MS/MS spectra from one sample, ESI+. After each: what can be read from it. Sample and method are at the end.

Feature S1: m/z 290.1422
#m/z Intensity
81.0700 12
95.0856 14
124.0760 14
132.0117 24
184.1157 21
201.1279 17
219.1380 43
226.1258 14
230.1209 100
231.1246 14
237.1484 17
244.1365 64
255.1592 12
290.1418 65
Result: Likely formula C13H23NO4S ([M+H]+, ion C13H24NO4S+). It comes off at 3.2 min.
Structure candidates for C13H23NO4S [M+H]+, most likely first: CC(C)C1CCC2(CC1)CC(=O)OC2CS(N)(=O)=O (0.05); CC1(C)CCCC2(CC1)CC(=O)OC2CS(N)(=O)=O (0.04); CC(C)C1CCCC2(CC(=O)OC2CS(N)(=O)=O)C1 (0.03); other (0.88)
Annotated peaks: m/z 81.0700 C6H9+; m/z 95.0856 C7H11+; m/z 124.0760 C7H10NO+; m/z 132.0117 C4H6NO2S+; m/z 184.1157 C10H18NS+; m/z 226.1258 C12H20NOS+ (loss of CH2O2 + H2O); m/z 230.1209 C11H20NO2S+ (loss of C2H4O2); m/z 244.1365 C12H22NO2S+ (loss of CH2O2); m/z 290.1418 C13H24NO4S+ precursor

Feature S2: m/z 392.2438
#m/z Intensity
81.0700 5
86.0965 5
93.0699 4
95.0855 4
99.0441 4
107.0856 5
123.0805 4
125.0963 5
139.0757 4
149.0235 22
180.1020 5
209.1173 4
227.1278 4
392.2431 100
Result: Ion formula probably C22H34NO5+. It comes off at 3.2 min.
Annotated peaks: m/z 81.0700 C6H9+; m/z 86.0965 C5H12N+; m/z 93.0699 C7H9+; m/z 95.0855 C7H11+; m/z 99.0441 C5H7O2+; m/z 107.0856 C8H11+; m/z 123.0805 C8H11O+; m/z 125.0963 C8H13O+; m/z 139.0757 C8H11O2+; m/z 149.0235 C8H5O3+; m/z 180.1020 C10H14NO2+; m/z 209.1173 C12H17O3+; m/z 227.1278 C12H19O4+; m/z 392.2431 C22H34NO5+ precursor

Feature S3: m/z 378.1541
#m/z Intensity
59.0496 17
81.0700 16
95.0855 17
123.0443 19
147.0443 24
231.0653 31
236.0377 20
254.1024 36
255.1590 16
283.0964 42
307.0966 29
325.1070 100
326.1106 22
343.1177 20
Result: Ion formula probably C19H24NO7+. It comes off at 3.2 min.
Annotated peaks: m/z 59.0496 C3H7O+; m/z 81.0700 C6H9+; m/z 95.0855 C7H11+; m/z 123.0443 C7H7O2+; m/z 147.0443 C9H7O2+; m/z 231.0653 C13H11O4+; m/z 254.1024 C12H16NO5+; m/z 283.0964 C17H15O4+ (loss of C2H9NO3); m/z 307.0966 C19H15O4+ (loss of H9NO3); m/z 325.1070 C19H17O5+ (loss of 2 H2O + NH3); m/z 343.1177 C19H19O6+ (loss of H2O + NH3)

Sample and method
Source: Homo sapiens
MS platform: Q Exactive
Study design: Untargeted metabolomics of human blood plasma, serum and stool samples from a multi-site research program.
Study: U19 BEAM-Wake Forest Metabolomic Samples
